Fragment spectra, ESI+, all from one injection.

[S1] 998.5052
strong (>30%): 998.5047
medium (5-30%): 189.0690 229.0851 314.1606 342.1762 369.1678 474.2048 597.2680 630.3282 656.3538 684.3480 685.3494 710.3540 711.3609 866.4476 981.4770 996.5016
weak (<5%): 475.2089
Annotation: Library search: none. No confident formula. Precursor loses NH3 to 981.4770. Retention 2.8 min.

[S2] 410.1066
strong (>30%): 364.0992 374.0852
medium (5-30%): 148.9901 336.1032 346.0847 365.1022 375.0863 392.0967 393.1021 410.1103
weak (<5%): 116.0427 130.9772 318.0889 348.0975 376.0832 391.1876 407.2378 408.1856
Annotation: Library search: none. Ranked ion formulas (unconfirmed): C22H20NO5S+, score 0.32. Precursor loses 2 H2O to 374.0852, CH2O2 to 364.0992. Retention 4.4 min.

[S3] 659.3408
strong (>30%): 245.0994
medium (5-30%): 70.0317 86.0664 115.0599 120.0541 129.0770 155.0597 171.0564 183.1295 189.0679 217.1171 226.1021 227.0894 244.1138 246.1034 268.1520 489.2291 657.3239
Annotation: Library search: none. No confident formula. Retention 2.9 min.

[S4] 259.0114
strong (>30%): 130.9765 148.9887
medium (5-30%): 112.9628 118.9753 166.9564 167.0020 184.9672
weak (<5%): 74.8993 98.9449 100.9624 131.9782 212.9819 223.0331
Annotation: Reads as inorganic or metal-containing ion. A better scan would help confirm this. Retention 9.8 min.

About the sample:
Organism: Micrococcus sp.
MS platform: impact HD
Extract: SPE HLB, 100% MeOH elution
Setting: human skin isolate
Medium: TSB
Material: culture extract of skin isolate
Data set: Human Skin Microbiome Isolates
Repository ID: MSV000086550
